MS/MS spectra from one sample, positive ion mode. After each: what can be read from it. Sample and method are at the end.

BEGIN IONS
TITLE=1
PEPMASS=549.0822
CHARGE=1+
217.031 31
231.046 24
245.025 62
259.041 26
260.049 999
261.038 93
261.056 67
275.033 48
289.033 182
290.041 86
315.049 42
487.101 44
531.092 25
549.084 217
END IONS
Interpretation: Tentative formulas, best first: C20H25N2O12S2+, score 0.62. If right, neutral C20H24N2O12S2, [M+H]+. Observed at 5.4 min.

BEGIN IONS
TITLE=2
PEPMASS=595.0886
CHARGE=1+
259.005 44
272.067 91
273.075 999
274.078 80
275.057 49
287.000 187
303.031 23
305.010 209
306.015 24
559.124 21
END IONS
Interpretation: Tentative composition C29H23O12S+. Observed at 5.4 min.
Fragment ions: 305.010 = C14H9O6S+; 273.075 = C15H13O5+; 259.005 = C13H7O4S+

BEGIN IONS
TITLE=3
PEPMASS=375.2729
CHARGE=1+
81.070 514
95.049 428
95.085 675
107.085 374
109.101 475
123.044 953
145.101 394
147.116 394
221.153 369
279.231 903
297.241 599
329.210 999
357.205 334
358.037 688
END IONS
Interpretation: Tentative composition C20H39O6+. Another ion of the same compound would help confirm this. Observed at 5.4 min.
Fragment ions: 297.241 = C18H33O3+ loss of C2H6O3; 279.231 = C18H31O2+ loss of C2H8O4; 147.116 = C11H15+; 145.101 = C11H13+; 123.044 = C7H7O2+; 109.101 = C8H13+; 107.085 = C8H11+; 95.085 = C7H11+; 95.049 = C6H7O+; 81.070 = C6H9+

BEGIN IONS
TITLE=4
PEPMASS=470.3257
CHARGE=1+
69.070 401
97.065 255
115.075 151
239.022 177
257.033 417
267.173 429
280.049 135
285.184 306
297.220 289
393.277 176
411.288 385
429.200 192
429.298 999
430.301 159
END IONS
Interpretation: Fragments with one fitting formula: 115.075 C6H11O2+, 97.065 C6H9O+, 69.070 C5H9+. Observed at 7.4 min.

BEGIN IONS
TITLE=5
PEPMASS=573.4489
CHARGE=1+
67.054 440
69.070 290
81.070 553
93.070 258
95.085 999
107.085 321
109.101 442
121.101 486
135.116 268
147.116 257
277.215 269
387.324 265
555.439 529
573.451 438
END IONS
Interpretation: Ion formula C36H61O5+; adduct and structure open. This scan alone may not settle the call. Observed at 7.5 min.
Fragment ions: 573.451 = precursor; 555.439 = C36H59O4+ loss of H2O; 387.324 = C26H43O2+; 277.215 = C18H29O2+; 147.116 = C11H15+; 135.116 = C10H15+; 121.101 = C9H13+; 109.101 = C8H13+; 107.085 = C8H11+; 95.085 = C7H11+; 93.070 = C7H9+; 81.070 = C6H9+; 69.070 = C5H9+; 67.054 = C5H7+

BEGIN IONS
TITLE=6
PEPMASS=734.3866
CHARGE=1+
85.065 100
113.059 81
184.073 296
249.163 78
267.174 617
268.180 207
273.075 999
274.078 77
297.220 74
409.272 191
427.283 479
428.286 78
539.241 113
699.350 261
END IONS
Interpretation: Mass differences fit H2O + NH3 to 699.350. Fragments with one fitting formula: 113.059 C6H9O2+, 85.065 C5H9O+. Observed at 7.8 min.

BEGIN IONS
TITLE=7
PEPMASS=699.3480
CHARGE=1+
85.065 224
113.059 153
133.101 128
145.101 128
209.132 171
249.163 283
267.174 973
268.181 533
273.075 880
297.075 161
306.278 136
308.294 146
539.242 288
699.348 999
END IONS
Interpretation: Fragments with one fitting formula: 145.101 C11H13+, 133.101 C10H13+, 113.059 C6H9O2+, 85.065 C5H9O+. Tentative formulas, best first: C37H51N2O11+, score 0.43. Observed at 7.8 min.

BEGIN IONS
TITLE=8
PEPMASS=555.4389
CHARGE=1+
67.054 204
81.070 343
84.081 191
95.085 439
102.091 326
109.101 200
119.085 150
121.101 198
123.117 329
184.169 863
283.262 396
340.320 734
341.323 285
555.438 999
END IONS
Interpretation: Fragments with one fitting formula: 123.117 C9H15+, 121.101 C9H13+, 119.085 C9H11+, 109.101 C8H13+, 102.091 C5H12NO+, 95.085 C7H11+, 84.081 C5H10N+, 81.070 C6H9+, 67.054 C5H7+. Often a marker: 84.081 (lysine or pipecolate immonium); isomers are possible. Observed at 7.9 min.

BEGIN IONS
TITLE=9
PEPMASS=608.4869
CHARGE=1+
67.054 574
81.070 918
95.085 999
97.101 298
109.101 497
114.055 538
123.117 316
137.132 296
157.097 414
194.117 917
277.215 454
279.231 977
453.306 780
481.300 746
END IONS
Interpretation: Tentative composition C36H66NO6+. This scan alone may not settle the call. Observed at 8.1 min.
Fragment ions: 453.306 = C25H43NO6+•; 279.231 = C18H31O2+; 277.215 = C18H29O2+; 194.117 = C11H16NO2+; 137.132 = C10H17+; 123.117 = C9H15+; 114.055 = C5H8NO2+; 109.101 = C8H13+; 97.101 = C7H13+; 95.085 = C7H11+; 81.070 = C6H9+; 67.054 = C5H7+

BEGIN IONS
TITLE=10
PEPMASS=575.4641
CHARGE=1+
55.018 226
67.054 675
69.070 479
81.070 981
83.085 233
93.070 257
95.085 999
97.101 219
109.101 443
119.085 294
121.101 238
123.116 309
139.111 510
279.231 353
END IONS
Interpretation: Tentative composition C36H63O5+. Observed at 8.2 min.
Fragment ions: 279.231 = C18H31O2+; 139.111 = C9H15O+; 123.116 = C9H15+; 121.101 = C9H13+; 119.085 = C9H11+; 109.101 = C8H13+; 97.101 = C7H13+; 95.085 = C7H11+; 93.070 = C7H9+; 83.085 = C6H11+; 81.070 = C6H9+; 69.070 = C5H9+; 67.054 = C5H7+; 55.018 = C3H3O+

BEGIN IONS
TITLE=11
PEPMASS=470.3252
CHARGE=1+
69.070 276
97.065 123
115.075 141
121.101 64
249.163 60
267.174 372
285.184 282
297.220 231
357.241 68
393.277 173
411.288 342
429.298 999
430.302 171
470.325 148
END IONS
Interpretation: Tentative composition C29H44NO4+. Another ion of the same compound would help confirm this. Observed at 8.4 min.
Fragment ions: 470.325 = precursor; 429.298 = C27H41O4+ loss of C2H3N; 411.288 = C27H39O3+ loss of C2H5NO; 393.277 = C27H37O2+ loss of C2H7NO2; 357.241 = C23H33O3+; 297.220 = C21H29O+; 285.184 = C19H25O2+; 267.174 = C19H23O+; 249.163 = C19H21+; 121.101 = C9H13+; 115.075 = C6H11O2+; 97.065 = C6H9O+; 69.070 = C5H9+

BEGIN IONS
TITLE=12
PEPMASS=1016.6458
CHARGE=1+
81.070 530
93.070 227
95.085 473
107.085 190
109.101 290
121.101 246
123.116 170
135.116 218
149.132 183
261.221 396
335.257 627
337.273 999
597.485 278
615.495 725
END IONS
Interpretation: Fragments with one fitting formula: 149.132 C11H17+, 135.116 C10H15+, 123.116 C9H15+, 121.101 C9H13+, 109.101 C8H13+, 107.085 C8H11+, 95.085 C7H11+, 93.070 C7H9+, 81.070 C6H9+. Observed at 9.1 min.

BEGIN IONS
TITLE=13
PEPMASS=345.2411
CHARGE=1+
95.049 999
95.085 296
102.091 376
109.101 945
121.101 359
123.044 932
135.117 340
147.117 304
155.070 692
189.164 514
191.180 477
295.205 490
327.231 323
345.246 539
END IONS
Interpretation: Mass differences fit H2O to 327.231. Fragments with one fitting formula: 155.070 C8H11O3+, 147.117 C11H15+, 135.117 C10H15+, 123.044 C7H7O2+, 121.101 C9H13+, 109.101 C8H13+, 102.091 C5H12NO+, 95.085 C7H11+, 95.049 C6H7O+. Observed at 10.0 min.

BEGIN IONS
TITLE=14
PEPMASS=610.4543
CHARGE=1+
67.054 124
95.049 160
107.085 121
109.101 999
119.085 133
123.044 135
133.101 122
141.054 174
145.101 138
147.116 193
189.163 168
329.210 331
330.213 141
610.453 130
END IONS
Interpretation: Fragments with one fitting formula: 147.116 C11H15+, 145.101 C11H13+, 141.054 C7H9O3+, 133.101 C10H13+, 123.044 C7H7O2+, 119.085 C9H11+, 109.101 C8H13+, 107.085 C8H11+, 95.049 C6H7O+, 67.054 C5H7+. Observed at 10.2 min.

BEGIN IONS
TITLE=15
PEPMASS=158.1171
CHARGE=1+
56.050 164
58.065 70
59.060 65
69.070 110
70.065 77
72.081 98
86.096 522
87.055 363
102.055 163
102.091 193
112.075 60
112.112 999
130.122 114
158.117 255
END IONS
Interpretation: Likely formula C8H15NO2 ([M+H]+, ion C8H16NO2+). Observed at 10.3 min.
Fragment ions: 158.117 = precursor; 130.122 = C7H16NO+ loss of CO; 112.112 = C7H14N+ loss of CH2O2; 112.075 = C6H10NO+ loss of C2H6O; 102.091 = C5H12NO+ loss of C3H4O; 102.055 = C4H8NO2+ loss of C4H8; 86.096 = C5H12N+ loss of C3H4O2; 72.081 = C4H10N+ loss of C4H6O2; 70.065 = C4H8N+ loss of C4H8O2; 69.070 = C5H9+ loss of C3H7NO2; 58.065 = C3H8N+; 56.050 = C3H6N+
Structure candidates for C8H15NO2 [M+H]+, most likely first: 2-(ethenylamino)-4-methylpentanoic acid, C=CNC(CC(C)C)C(=O)O 0.13; 2-methyl-4-(2-methylpropyl)-1,3-oxazolidin-5-one, CC(C)CC1NC(C)OC1=O 0.04; other 0.83

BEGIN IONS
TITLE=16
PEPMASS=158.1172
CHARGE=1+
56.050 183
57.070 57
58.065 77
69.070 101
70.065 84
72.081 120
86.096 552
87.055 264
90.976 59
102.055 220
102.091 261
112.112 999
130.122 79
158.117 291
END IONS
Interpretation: Likely formula C8H15NO2 ([M+H]+, ion C8H16NO2+). Observed at 10.7 min.
Fragment ions: 158.117 = precursor; 130.122 = C7H16NO+ loss of CO; 112.112 = C7H14N+ loss of CH2O2; 102.091 = C5H12NO+ loss of C3H4O; 102.055 = C4H8NO2+ loss of C4H8; 86.096 = C5H12N+ loss of C3H4O2; 72.081 = C4H10N+ loss of C4H6O2; 70.065 = C4H8N+ loss of C4H8O2; 69.070 = C5H9+ loss of C3H7NO2; 58.065 = C3H8N+; 57.070 = C4H9+; 56.050 = C3H6N+
Structure candidates for C8H15NO2 [M+H]+, most likely first: 2-(ethenylamino)-4-methylpentanoic acid, C=CNC(CC(C)C)C(=O)O 0.13; 2-methyl-4-(2-methylpropyl)-1,3-oxazolidin-5-one, CC(C)CC1NC(C)OC1=O 0.04; other 0.83

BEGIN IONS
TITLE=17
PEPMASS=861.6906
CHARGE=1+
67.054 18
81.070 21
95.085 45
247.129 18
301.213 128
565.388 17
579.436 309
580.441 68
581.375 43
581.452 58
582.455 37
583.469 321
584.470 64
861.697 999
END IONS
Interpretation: Fragments with one fitting formula: 95.085 C7H11+, 81.070 C6H9+, 67.054 C5H7+. Observed at 10.8 min.

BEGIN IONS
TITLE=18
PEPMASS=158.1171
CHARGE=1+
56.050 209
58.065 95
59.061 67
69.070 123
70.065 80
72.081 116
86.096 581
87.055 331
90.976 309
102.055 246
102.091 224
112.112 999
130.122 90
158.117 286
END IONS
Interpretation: Likely formula C8H15NO2 ([M+H]+, ion C8H16NO2+). Observed at 11.8 min.
Fragment ions: 158.117 = precursor; 130.122 = C7H16NO+ loss of CO; 112.112 = C7H14N+ loss of CH2O2; 102.091 = C5H12NO+ loss of C3H4O; 102.055 = C4H8NO2+ loss of C4H8; 86.096 = C5H12N+ loss of C3H4O2; 72.081 = C4H10N+ loss of C4H6O2; 70.065 = C4H8N+ loss of C4H8O2; 69.070 = C5H9+ loss of C3H7NO2; 58.065 = C3H8N+; 56.050 = C3H6N+
Structure candidates for C8H15NO2 [M+H]+, most likely first: 2-(ethenylamino)-4-methylpentanoic acid, C=CNC(CC(C)C)C(=O)O 0.12; 2-methyl-4-(2-methylpropyl)-1,3-oxazolidin-5-one, CC(C)CC1NC(C)OC1=O 0.04; other 0.84

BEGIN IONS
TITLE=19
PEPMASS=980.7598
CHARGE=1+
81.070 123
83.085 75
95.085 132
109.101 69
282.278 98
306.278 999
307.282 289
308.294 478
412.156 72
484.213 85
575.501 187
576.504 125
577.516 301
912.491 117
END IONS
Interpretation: Fragments with one fitting formula: 109.101 C8H13+, 95.085 C7H11+, 83.085 C6H11+, 81.070 C6H9+. Observed at 12.0 min.

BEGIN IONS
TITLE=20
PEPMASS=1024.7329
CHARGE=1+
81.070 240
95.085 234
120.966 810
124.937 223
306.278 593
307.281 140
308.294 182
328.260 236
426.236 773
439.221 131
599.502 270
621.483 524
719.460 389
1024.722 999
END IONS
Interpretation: Likely formula C59H104NO9P ([M+Na]+, ion C59H104NNaO9P+). Observed at 12.1 min.
Fragment ions: 1024.722 = precursor; 719.460 = C39H69NaO8P+; 599.502 = C39H67O4+; 439.221 = C21H37NaO6P+; 426.236 = C20H38NNaO5P+; 328.260 = C20H35NNaO+; 308.294 = C20H38NO+; 306.278 = C20H36NO+; 95.085 = C7H11+; 81.070 = C6H9+
Structure candidates for C59H104NO9P [M+Na]+, most likely first: CCC=CCC=CCC=CCCCCCCCC(=O)OC(COC(=O)CCCCCCCC=CCCCCCCCC)COP(=O)(O)OCCNC(=O)CCCCCCCC=CCC=CCCCCC 0.10; other 0.90

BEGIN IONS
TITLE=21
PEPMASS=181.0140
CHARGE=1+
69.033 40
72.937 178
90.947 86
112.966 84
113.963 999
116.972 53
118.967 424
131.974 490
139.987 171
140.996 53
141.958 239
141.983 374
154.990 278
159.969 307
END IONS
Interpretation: Likely inorganic or metal-containing ion. Observed at 12.2 min.

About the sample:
Organism: Alternaria
MS platform: Q Exactive
Preparation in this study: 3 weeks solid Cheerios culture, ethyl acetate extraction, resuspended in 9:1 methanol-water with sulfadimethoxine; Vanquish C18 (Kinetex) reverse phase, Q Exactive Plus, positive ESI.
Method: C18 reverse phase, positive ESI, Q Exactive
Material: fungal culture extract
Extract: ethyl acetate
Time: 3 weeks
Data set: Chemical and Genetic Fungal Diversity
